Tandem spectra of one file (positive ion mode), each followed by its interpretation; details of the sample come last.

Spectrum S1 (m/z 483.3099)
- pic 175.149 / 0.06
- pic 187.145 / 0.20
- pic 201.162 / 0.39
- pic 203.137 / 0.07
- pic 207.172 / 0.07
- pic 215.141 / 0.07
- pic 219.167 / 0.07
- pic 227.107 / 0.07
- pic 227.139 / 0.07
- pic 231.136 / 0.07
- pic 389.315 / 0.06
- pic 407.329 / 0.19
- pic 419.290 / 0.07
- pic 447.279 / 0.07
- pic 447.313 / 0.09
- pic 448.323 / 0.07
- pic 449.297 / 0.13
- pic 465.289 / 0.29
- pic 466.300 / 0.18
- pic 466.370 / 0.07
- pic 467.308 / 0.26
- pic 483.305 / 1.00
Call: Neutral losses: CH2O2 + H2O to 419.290. Elutes at 354 s.

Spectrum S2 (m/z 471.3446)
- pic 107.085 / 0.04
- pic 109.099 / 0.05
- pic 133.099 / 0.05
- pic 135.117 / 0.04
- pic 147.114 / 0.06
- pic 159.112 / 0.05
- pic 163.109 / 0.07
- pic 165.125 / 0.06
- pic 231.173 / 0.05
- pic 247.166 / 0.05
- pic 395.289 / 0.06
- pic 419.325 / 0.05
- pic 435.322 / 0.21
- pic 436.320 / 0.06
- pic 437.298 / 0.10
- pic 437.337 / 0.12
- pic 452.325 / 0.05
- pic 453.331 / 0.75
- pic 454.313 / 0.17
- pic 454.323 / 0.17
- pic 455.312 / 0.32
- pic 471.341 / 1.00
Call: Best ion formula, uncertain: C30H47O4+. Elutes at 355 s.
Annotated peaks: 471.341 precursor | 455.312 C29H43O4+ loss of CH4 | 453.331 C30H45O3+ loss of H2O | 435.322 C30H43O2+ loss of 2 H2O | 395.289 C27H39O2+ loss of C3H8O2 | 231.173 C16H23O+ | 135.117 C10H15+ | 109.099 C8H13+ | 107.085 C8H11+

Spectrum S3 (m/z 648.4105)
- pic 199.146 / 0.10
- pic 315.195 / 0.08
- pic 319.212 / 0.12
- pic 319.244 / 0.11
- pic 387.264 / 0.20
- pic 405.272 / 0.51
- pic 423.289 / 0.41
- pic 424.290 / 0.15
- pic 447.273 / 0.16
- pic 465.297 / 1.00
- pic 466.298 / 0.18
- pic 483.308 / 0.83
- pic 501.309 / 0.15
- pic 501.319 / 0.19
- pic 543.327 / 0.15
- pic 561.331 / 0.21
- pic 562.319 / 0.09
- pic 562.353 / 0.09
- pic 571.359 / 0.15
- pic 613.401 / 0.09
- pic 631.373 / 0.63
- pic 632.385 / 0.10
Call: Best ion formula, uncertain: C36H58NO9+. Elutes at 356 s.
Annotated peaks: 632.385 C35H54NO9+ loss of CH4 | 571.359 C34H51O7+ loss of C2H7NO2 | 562.353 C35H48NO5+ loss of CH10O4 | 543.327 C32H47O7+ | 501.319 C30H45O6+ | 501.309 C26H45O9+ | 483.308 C30H43O5+ | 447.273 C26H39O6+ | 423.289 C28H39O3+ | 319.212 C16H31O6+ | 315.195 C20H27O3+ | 199.146 C15H19+

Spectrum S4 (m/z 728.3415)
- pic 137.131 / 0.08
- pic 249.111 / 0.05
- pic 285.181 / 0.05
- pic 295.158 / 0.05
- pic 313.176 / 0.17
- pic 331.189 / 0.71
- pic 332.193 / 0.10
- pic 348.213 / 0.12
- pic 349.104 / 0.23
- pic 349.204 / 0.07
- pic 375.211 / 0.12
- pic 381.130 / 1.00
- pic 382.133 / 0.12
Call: Not annotated. Elutes at 356 s.

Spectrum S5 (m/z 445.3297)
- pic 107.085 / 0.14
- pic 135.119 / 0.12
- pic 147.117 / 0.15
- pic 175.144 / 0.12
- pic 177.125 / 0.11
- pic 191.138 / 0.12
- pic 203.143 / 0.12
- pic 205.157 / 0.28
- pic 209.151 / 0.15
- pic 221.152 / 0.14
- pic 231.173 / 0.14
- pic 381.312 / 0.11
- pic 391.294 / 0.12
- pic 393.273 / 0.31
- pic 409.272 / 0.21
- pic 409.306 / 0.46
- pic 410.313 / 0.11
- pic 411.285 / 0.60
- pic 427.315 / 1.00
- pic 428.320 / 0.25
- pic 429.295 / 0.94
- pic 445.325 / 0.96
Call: Neutral losses: H2O to 427.315, 2 H2O to 409.306, 3 H2O to 391.294, CH2O2 + H2O to 381.312. Tentative formulas, best first: C23H45N2O6+ (92% of fragment height); C26H46NaO4+ (87% of fragment height). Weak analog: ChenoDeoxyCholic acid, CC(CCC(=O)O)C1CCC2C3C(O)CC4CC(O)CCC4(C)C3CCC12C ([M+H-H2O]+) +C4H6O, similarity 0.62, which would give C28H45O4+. Elutes at 359 s.

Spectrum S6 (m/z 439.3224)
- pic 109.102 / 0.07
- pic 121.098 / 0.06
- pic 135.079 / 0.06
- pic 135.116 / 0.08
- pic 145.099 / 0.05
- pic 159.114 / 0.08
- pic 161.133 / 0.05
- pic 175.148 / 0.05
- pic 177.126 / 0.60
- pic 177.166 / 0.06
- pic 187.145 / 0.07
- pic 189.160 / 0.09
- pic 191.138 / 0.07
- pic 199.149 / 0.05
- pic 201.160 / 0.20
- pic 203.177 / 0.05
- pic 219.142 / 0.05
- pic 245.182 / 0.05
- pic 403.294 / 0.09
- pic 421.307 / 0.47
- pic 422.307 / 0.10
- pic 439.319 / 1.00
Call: Best ion formula, uncertain: C29H43O3+. May be an in-source fragment. Elutes at 360 s.
Annotated peaks: 439.319 precursor | 421.307 C29H41O2+ loss of H2O | 403.294 C29H39O+ loss of 2 H2O | 199.149 C15H19+ | 177.126 C12H17O+ | 175.148 C13H19+ | 145.099 C11H13+ | 135.116 C10H15+ | 135.079 C9H11O+ | 109.102 C8H13+

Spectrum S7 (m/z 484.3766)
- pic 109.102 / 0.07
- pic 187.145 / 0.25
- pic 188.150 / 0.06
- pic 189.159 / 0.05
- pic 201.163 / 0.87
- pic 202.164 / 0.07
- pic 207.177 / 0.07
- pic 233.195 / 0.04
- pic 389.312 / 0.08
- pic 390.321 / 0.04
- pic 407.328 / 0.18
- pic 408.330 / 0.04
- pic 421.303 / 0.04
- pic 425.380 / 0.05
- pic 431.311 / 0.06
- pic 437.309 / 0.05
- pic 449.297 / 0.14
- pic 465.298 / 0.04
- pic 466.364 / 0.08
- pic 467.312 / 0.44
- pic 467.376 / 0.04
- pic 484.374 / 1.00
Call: Best ion formula, uncertain: C31H50NO3+. Another ion of the same compound would help confirm this. Elutes at 363 s.
Annotated peaks: 484.374 precursor | 466.364 C31H48NO2+ loss of H2O | 425.380 C30H49O+ loss of CHNO2 | 407.328 C29H43O+ loss of C2H7NO2 | 201.163 C15H21+ | 109.102 C8H13+

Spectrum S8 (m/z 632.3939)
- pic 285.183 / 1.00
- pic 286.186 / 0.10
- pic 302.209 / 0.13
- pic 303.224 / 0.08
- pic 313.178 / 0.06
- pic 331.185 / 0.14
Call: Tentative formulas, best first: C32H59NO9P+ (95% of fragment height). Elutes at 363 s.

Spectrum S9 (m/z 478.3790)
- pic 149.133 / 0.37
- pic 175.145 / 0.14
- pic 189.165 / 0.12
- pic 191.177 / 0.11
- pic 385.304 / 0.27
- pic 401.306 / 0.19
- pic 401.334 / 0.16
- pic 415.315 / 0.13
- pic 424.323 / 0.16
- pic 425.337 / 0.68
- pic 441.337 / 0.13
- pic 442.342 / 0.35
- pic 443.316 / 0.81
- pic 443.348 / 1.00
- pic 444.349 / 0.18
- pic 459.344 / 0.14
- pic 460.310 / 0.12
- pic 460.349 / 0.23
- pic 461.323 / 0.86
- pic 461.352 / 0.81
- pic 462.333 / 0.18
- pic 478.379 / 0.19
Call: Best ion formula, uncertain: C29H50NO4+. What was isolated is the M+2 isotope of that ion. Elutes at 369 s.

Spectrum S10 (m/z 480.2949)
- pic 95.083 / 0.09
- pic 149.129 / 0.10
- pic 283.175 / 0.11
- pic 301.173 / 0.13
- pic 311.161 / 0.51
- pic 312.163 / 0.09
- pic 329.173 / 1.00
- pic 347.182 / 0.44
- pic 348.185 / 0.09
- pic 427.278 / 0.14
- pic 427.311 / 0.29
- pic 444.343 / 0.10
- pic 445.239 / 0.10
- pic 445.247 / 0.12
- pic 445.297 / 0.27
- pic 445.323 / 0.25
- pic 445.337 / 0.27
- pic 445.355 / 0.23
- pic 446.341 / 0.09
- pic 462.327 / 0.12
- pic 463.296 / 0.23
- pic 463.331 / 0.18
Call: Best ion formula, uncertain: C26H42NO7+. Much of the strong signal is not assigned to this ion. Elutes at 370 s.

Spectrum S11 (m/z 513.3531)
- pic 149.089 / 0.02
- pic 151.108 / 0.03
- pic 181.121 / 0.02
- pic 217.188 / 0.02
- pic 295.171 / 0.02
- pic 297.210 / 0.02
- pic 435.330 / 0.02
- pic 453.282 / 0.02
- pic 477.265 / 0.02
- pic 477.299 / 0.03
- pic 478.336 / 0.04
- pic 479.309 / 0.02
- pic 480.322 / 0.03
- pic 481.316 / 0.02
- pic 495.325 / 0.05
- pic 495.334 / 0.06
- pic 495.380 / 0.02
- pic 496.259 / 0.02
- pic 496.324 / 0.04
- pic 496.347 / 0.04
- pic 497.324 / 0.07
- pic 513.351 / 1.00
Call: Best ion formula, uncertain: C30H50NaO5+. Another ion of the same compound would help confirm this. Elutes at 374 s.

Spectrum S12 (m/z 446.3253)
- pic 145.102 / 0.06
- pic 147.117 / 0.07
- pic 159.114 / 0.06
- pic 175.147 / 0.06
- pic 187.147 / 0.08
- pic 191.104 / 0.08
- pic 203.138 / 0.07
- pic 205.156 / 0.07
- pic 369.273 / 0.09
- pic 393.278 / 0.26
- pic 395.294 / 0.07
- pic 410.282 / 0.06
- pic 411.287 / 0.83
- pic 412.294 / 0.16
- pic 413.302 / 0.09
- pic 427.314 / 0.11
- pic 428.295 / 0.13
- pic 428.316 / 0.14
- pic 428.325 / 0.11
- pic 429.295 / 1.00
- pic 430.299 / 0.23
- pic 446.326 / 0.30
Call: Best ion formula, uncertain: C27H44NO4+. Elutes at 378 s.
Annotated peaks: 446.326 precursor | 429.295 C27H41O4+ loss of NH3 | 428.316 C27H42NO3+ loss of H2O | 411.287 C27H39O3+ loss of H2O + NH3 | 393.278 C27H37O2+ loss of 2 H2O + NH3 | 205.156 C14H21O+ | 191.104 C12H15O2+ | 187.147 C14H19+ | 175.147 C13H19+ | 147.117 C11H15+ | 145.102 C11H13+

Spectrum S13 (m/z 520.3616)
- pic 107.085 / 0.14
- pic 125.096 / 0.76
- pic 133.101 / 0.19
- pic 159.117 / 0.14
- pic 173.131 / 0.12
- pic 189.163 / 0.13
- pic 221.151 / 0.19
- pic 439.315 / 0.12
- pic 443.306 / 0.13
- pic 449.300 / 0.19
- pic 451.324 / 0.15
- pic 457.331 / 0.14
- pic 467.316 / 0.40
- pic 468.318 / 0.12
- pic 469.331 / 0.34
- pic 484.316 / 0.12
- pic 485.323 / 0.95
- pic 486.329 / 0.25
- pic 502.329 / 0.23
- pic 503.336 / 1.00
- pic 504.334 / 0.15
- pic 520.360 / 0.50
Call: Best ion formula, uncertain: C30H50NO6+. Elutes at 380 s.
Annotated peaks: 520.360 precursor | 504.334 C29H46NO6+ loss of CH4 | 503.336 C30H47O6+ loss of NH3 | 485.323 C30H45O5+ loss of H2O + NH3 | 467.316 C30H43O4+ loss of 2 H2O + NH3 | 457.331 C29H45O4+ loss of CH5NO2 | 449.300 C30H41O3+ loss of H9NO3 | 439.315 C29H43O3+ loss of CH7NO3 | 221.151 C14H21O2+ | 173.131 C13H17+ | 159.117 C12H15+ | 125.096 C8H13O+ | 107.085 C8H11+
Ranked candidates for C30H46O6 [M+NH4]+: 13% ilexgeninA, CC1CCC2(C(=O)O)CCC3(C)C(=CCC4C5(C)CCC(O)C(C)(C(=O)O)C5CCC43C)C2C1(C)O | 3% 1-Hydroxy-2-oxopomolic acid, CC1CCC2(C(=O)O)CCC3(C)C(=CCC4C5(C)C(O)C(=O)C(O)C(C)(C)C5CCC43C)C2C1(C)O | 84% not listed

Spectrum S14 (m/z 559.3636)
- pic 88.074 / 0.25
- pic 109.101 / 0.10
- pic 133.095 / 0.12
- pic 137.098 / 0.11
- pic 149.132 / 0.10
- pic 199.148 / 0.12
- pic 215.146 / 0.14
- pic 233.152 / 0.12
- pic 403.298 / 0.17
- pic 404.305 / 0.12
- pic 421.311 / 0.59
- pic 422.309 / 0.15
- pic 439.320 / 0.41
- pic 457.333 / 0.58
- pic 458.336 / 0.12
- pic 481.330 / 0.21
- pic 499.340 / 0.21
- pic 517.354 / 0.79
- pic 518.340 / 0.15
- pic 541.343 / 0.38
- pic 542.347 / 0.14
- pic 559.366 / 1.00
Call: Best ion formula, uncertain: C33H51O7+. Elutes at 382 s.
Annotated peaks: 559.366 precursor | 517.354 C31H49O6+ loss of C2H2O | 499.340 C31H47O5+ loss of C2H4O2 | 481.330 C31H45O4+ loss of C2H6O3 | 457.333 C29H45O4+ | 439.320 C29H43O3+ | 233.152 C15H21O2+ | 199.148 C15H19+ | 137.098 C9H13O+ | 109.101 C8H13+

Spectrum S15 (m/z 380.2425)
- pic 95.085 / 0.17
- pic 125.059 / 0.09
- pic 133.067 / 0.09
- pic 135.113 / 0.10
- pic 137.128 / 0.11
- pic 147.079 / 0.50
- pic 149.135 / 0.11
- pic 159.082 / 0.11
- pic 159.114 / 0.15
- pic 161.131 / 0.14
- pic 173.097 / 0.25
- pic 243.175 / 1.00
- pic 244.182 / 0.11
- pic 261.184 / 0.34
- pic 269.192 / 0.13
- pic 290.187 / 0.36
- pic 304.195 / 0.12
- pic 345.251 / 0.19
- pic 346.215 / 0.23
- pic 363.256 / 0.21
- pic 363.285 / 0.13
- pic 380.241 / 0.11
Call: Best ion formula, uncertain: C21H34NO5+. Elutes at 384 s.
Annotated peaks: 380.241 precursor | 269.192 C19H25O+ | 261.184 C17H25O2+ | 243.175 C17H23O+ | 173.097 C12H13O+ | 159.082 C11H11O+ | 147.079 C10H11O+ | 125.059 C7H9O2+ | 95.085 C7H11+

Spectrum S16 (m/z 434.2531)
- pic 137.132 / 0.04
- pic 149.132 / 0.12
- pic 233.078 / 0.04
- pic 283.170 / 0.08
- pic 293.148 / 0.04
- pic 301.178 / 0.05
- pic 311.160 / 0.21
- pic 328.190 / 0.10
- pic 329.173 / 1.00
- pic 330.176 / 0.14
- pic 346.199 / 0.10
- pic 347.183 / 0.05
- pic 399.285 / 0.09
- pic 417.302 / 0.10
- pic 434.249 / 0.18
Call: Best ion formula, uncertain: C24H36NO6+. Elutes at 388 s.
Annotated peaks: 434.249 precursor | 347.183 C20H27O5+ loss of C4H9NO | 346.199 C20H28NO4+ loss of C4H8O2 | 329.173 C20H25O4+ | 328.190 C20H26NO3+ | 301.178 C19H25O3+ | 283.170 C19H23O2+ | 233.078 C13H13O4+

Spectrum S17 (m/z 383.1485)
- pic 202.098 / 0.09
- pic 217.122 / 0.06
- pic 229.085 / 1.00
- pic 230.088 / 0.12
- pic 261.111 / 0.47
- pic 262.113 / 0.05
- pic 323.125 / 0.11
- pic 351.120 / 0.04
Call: Likely formula C22H22O6 ([M+H]+, ion C22H23O6+). Elutes at 390 s.
Annotated peaks: 351.120 C21H19O5+ loss of CH4O | 323.125 C20H19O4+ loss of C2H4O2 | 261.111 C15H17O4+ | 229.085 C14H13O3+ | 217.122 C14H17O2+

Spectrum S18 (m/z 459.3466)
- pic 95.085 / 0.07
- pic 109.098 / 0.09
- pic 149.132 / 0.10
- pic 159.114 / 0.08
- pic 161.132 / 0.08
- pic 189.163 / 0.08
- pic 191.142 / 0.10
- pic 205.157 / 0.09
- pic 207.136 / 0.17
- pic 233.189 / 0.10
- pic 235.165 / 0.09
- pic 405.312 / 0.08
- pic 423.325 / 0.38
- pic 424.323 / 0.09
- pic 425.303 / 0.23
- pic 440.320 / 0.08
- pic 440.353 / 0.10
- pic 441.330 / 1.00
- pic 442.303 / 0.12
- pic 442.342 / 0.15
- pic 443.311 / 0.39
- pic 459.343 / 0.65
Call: Best ion formula, uncertain: C29H47O4+. Elutes at 394 s.
Annotated peaks: 459.343 precursor | 443.311 C28H43O4+ loss of CH4 | 425.303 C28H41O3+ loss of CH6O | 423.325 C29H43O2+ loss of 2 H2O | 405.312 C29H41O+ loss of 3 H2O | 233.189 C16H25O+ | 207.136 C13H19O2+ | 205.157 C14H21O+ | 191.142 C13H19O+ | 95.085 C7H11+

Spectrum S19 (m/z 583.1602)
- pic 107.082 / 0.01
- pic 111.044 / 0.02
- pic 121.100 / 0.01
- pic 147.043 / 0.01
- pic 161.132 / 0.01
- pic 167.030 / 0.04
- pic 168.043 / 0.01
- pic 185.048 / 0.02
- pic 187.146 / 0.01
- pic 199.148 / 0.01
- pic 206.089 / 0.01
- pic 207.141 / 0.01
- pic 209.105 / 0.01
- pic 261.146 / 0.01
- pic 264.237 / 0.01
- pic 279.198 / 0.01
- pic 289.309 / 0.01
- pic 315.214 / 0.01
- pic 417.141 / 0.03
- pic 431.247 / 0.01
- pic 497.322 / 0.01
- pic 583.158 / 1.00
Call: Tentative formulas, best first: C25H31N2O12S+ (83% of fragment height). Elutes at 395 s.

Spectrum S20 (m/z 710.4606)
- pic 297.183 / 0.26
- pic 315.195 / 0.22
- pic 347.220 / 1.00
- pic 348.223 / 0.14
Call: Tentative formulas, best first: C35H69NO11P+ (97% of fragment height). Elutes at 397 s.

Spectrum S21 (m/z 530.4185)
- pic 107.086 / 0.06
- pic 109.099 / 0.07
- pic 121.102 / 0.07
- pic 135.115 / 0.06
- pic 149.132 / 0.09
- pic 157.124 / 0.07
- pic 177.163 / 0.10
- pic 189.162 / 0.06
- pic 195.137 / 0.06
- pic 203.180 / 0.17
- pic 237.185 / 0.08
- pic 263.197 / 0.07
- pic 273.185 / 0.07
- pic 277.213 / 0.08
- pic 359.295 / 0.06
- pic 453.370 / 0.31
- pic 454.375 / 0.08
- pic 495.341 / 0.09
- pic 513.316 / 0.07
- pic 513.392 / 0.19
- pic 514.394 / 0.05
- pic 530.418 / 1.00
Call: Best ion formula, uncertain: C33H56NO4+. Elutes at 397 s.
Annotated peaks: 530.418 precursor | 513.392 C33H53O4+ loss of NH3 | 453.370 C31H49O2+ loss of C2H7NO2 | 359.295 C24H39O2+ | 277.213 C18H29O2+ | 273.185 C18H25O2+ | 263.197 C17H27O2+ | 237.185 C15H25O2+ | 195.137 C12H19O2+ | 157.124 C9H17O2+ | 135.115 C10H15+ | 109.099 C8H13+ | 107.086 C8H11+
Ranked candidates for C33H52O4 [M+NH4]+: 8% Methyl acetyl betulinate, C=C(C)C1CCC2(C(=O)OC)CCC3(C)C(CCC4C5(C)CCC(OC(C)=O)C(C)(C)C5CCC43C)C12 | 4% C=C(CCC(C)C1CCC2(C)C3CCC4C(C)(C)C(OC(C)=O)CCC45CC35CCC12C)C(C)C(=O)O | 4% CC(=O)OC1CCC2(C)C(CCC3(C)C2CCC2C4C(C5(C)CC5)CCC4(C(=O)O)CCC23C)C1(C)C | 84% not listed

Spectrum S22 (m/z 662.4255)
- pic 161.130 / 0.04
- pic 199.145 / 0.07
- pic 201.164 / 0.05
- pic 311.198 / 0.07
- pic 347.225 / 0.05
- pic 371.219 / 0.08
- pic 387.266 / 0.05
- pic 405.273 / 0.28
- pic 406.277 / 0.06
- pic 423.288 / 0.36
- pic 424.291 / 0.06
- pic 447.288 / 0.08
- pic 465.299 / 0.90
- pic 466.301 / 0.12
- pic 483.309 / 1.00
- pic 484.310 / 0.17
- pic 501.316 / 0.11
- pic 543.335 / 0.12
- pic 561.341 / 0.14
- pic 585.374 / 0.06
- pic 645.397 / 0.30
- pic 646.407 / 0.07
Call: Best ion formula, uncertain: C37H60NO9+. Elutes at 399 s.
Annotated peaks: 645.397 C37H57O9+ loss of NH3 | 585.374 C35H53O7+ loss of C2H7NO2 | 561.341 C32H49O8+ | 543.335 C32H47O7+ | 501.316 C30H45O6+ | 483.309 C30H43O5+ | 423.288 C28H39O3+ | 371.219 C23H31O4+ | 311.198 C21H27O2+ | 201.164 C15H21+ | 199.145 C15H19+

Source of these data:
Sample origin: Euphorbia platyclada
Acquired on: Maxis II q-TOF
Preparation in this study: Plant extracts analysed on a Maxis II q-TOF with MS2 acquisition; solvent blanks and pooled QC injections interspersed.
Dataset: Various plant parts
